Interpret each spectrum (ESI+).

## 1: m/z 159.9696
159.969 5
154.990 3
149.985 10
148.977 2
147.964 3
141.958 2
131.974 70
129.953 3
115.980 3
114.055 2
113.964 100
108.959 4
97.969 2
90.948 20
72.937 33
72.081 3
Likely inorganic or metal-containing ion. Retention time: 0.9 min.

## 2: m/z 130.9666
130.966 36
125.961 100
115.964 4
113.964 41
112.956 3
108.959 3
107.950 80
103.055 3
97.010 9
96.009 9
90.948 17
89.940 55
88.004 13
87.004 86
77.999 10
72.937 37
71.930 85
Likely iron adduct ion: FeC2H5NO2+. Retention time: 1.1 min.

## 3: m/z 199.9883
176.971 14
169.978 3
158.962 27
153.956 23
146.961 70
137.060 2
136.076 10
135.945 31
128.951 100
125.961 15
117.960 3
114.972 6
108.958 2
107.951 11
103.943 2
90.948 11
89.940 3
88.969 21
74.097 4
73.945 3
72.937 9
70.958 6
Likely inorganic or metal-containing ion. Retention time: 1.1 min.

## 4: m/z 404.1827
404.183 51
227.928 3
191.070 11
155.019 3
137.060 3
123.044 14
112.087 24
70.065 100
Formula candidates: C20H26N3O6+ (87% of fragment height). The first would be C20H25N3O6 as [M+H]+. If C20H26N3O6+: fragments: 191.070 C11H11O3+, 123.044 C7H7O2+, 112.087 C5H10N3+, 70.065 C4H8N+. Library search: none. Retention time: 1.1 min.

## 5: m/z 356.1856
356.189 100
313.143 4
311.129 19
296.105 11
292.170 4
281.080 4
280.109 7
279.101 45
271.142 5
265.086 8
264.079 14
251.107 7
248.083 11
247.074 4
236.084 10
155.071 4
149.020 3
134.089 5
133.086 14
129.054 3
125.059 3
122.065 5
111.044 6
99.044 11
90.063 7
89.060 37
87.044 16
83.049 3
By mass alone: 155.071 C8H11O3+, 111.044 C6H7O2+, 99.044 C5H7O2+, 89.060 C4H9O2+, 87.044 C4H7O2+, 83.049 C5H7O+. Formula: undetermined. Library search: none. Retention time: 1.1 min.

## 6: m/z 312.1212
312.118 40 precursor
264.150 33
221.107 38
198.037 2
195.092 7
177.055 100 C10H9O3+ (C6H10NNaO lost)
149.060 5 C9H9O2+ (C7H10NNaO2 lost)
147.044 3
145.029 55 C9H5O2+ (C7H14NNaO2 lost)
117.034 12 C8H5O+ (C8H14NNaO3 lost)
89.039 3
70.066 4 C4H8N+ pyrrolinium (proline/pyrrolidine immonium)
[M+Na]+ of C16H19NO4, probably Benzoylecgonine, CN1C2CCC1C(C(=O)O)C(OC(=O)c1ccccc1)C2. This scan alone may not settle the call. Retention time: 1.3 min.
Candidates for C16H19NO4 [M+Na]+, with the chance of each: Benzoylecgonine, CN1C2CCC1C(C(=O)O)C(OC(=O)c1ccccc1)C2: 0.85 | not listed: 0.15

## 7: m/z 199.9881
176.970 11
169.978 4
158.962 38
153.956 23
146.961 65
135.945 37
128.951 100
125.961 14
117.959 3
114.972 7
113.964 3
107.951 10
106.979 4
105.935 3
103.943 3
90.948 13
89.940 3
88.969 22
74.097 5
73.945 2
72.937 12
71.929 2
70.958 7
Likely inorganic or metal-containing ion. Retention time: 1.3 min.

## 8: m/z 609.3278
609.332 89 precursor
426.845 4
393.209 5
371.198 5 C21H27N2O4+
349.181 4 C23H25O3+
305.160 6 C14H25O7+
301.074 5
293.186 8 C16H25N2O3+
276.859 4
261.131 8
222.134 7 C9H20NO5+
222.113 100 C12H16NO3+
217.105 5
207.151 4
165.055 31 C9H9O3+
136.076 12 C8H10NO+
135.926 3
133.086 11
123.044 36 C7H7O2+
120.080 4 C8H10N+
100.076 8 C5H10NO+
89.060 29
87.044 7 C4H7O2+
84.081 5 C5H10N+
Ion C33H45N4O7+, likely [M+H]+ of C33H44N4O7; structure open. Retention time: 1.7 min.

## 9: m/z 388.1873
388.187 53 precursor
342.210 2
191.070 13 C11H11O3+ (C9H15N3O2 lost)
133.065 13 C9H9O+
112.087 23 C5H10N3+
70.065 100 C4H8N+
Tentative composition C20H26N3O5+. This ion alone may not settle the call. Retention time: 1.8 min.

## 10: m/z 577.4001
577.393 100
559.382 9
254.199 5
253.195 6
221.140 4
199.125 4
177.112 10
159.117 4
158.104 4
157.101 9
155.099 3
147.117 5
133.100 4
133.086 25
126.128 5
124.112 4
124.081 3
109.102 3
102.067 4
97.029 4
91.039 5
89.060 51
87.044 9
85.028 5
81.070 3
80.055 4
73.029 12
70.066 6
By mass alone: 159.117 C12H15+, 157.101 C12H13+, 147.117 C11H15+, 126.128 C8H16N+, 124.112 C8H14N+, 109.102 C8H13+, 97.029 C5H5O2+, 91.039 C3H7O3+, 89.060 C4H9O2+, 87.044 C4H7O2+, 85.028 C4H5O2+, 81.070 C6H9+, 73.029 C3H5O2+, 70.066 C4H8N+. Formula: undetermined. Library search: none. Retention time: 2.0 min.

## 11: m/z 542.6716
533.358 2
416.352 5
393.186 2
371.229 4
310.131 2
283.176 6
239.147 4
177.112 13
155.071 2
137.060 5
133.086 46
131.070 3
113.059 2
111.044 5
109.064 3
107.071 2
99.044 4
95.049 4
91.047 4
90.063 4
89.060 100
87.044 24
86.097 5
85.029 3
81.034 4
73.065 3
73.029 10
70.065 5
By mass alone: 111.044 C6H7O2+, 89.060 C4H9O2+, 87.044 C4H7O2+, 73.029 C3H5O2+. Formula: undetermined. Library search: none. Retention time: 2.1 min.

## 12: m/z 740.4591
740.459 100 precursor
722.447 6 C39H64NO11+ (H2O lost)
333.162 5
255.212 17 C19H27+
191.175 4
177.112 7 C8H17O4+
161.132 20 C12H17+
159.117 7 C12H15+
147.117 9 C11H15+
133.086 23
127.040 6 C6H7O3+
126.128 8 C8H16N+
105.070 5 C8H9+
97.029 14 C5H5O2+
96.081 4 C6H10N+
91.054 5 C7H7+
91.039 5 C3H7O3+
89.060 45 C4H9O2+
87.044 16 C4H7O2+
86.097 4 C5H12N+
85.029 22 C4H5O2+
79.060 3
73.883 4
70.065 14 C4H8N+
Ion C39H66NO12+, likely [M+H]+ of C39H65NO12; structure open. Retention time: 2.2 min.
Candidates for C39H65NO12 [M+H]+, with the chance of each: gamma-Tomatine, CC1CCC2(NC1)OC1CC3C4CCC5CC(OC6OC(CO)C(OC7OC(CO)C(O)C(O)C7O)C(O)C6O)CCC5(C)C4CCC3(C)C1C2C: 0.30 | CC1CCC2(NC1)OC1CC3C4CCC5CC(OC6OC(CO)C(O)C(O)C6OC6OC(CO)C(O)C(O)C6O)CCC5(C)C4CCC3(C)C1C2C (in silico): 0.06 | not listed: 0.64

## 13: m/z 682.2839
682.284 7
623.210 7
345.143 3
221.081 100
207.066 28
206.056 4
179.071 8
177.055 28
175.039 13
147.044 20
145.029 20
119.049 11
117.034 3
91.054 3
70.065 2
Formula candidates: C34H45NNaO12+ (96% of fragment height). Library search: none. Retention time: 2.2 min.

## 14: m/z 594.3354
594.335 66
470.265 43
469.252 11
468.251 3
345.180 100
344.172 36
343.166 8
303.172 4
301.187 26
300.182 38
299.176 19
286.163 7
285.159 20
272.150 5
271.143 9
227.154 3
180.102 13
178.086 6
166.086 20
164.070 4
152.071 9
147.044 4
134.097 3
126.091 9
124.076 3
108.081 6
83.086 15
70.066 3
By mass alone: 152.071 C8H10NO2+, 126.091 C7H12NO+, 108.081 C7H10N+, 83.086 C6H11+. Formula: undetermined. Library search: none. Retention time: 2.3 min.

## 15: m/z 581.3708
581.369 100 precursor
483.474 5
456.287 32 C26H38N3O4+ (C7H11NO lost)
331.772 6
331.202 35 C19H27N2O3+
180.102 15 C10H14NO2+
178.086 6
166.086 7 C9H12NO2+
164.107 8 C10H14NO+
152.107 12 C9H14NO+
150.092 5 C9H12NO+
122.096 10 C8H12N+
83.086 7 C6H11+
Tentative composition C33H49N4O5+. Retention time: 2.3 min.

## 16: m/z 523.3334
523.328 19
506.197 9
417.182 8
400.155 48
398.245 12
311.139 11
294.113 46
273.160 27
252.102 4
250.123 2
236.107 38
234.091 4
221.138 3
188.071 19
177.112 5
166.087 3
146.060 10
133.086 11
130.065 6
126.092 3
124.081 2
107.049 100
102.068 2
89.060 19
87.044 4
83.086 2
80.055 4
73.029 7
By mass alone: 130.065 C9H8N+, 107.049 C7H7O+, 89.060 C4H9O2+, 73.029 C3H5O2+. Formula: undetermined. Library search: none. Retention time: 2.3 min.

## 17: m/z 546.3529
546.354 100 precursor
528.342 13 C30H46N3O5+ (H2O lost)
510.334 15 C30H44N3O4+ (2 H2O lost)
492.323 9 C30H42N3O3+ (3 H2O lost)
337.253 6 C24H33O+
221.139 7
211.149 3
199.126 4
197.082 10 C10H13O4+
177.112 21
164.105 4
156.077 94 C6H10N3O2+
155.099 9
146.094 5
133.086 51
131.070 5 C6H11O3+
124.081 7
119.086 4 C9H11+
117.091 4
110.071 99 C5H8N3+
107.070 4
102.068 9
95.061 5 C5H7N2+
89.060 81
87.044 18 C4H7O2+
83.061 5 C4H7N2+
80.055 17
73.029 25 C3H5O2+
Likely His-CA, CC(CCC(=O)NC(Cc1cnc[nH]1)C(=O)O)C1CCC2C3C(O)CC4CC(O)CCC4(C)C3CC(O)C12C or a close isomer (C30H47N3O6, [M+H]+). Class: Steroids and steroid derivatives. Retention time: 2.4 min.

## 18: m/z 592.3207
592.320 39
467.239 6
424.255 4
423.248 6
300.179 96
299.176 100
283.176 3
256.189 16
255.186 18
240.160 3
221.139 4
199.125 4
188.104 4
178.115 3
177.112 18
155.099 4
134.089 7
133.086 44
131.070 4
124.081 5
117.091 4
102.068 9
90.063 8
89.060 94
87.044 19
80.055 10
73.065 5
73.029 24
By mass alone: 89.060 C4H9O2+, 87.044 C4H7O2+, 73.065 C4H9O+, 73.029 C3H5O2+. Formula: undetermined. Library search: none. Retention time: 2.4 min.

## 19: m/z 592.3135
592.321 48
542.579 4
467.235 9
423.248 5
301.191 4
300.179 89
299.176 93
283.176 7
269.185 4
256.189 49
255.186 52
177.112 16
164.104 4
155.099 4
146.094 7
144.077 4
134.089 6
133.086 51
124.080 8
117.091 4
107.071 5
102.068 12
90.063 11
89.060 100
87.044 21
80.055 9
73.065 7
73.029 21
By mass alone: 89.060 C4H9O2+, 87.044 C4H7O2+, 73.065 C4H9O+, 73.029 C3H5O2+. Formula: undetermined. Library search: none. Retention time: 2.4 min.

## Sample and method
The study covers: Homo sapiens, Solanum lycopersicum
Acquired on: Q Exactive
Run details: extract: 70/30 methanol/water, SPE; material: mixture of extracts; method: C18-RTshift chromatography, positive mode, Q Exactive; group: mixture percent fecal 1_fecal 2_tomato_serum: 20_40_20_20
Data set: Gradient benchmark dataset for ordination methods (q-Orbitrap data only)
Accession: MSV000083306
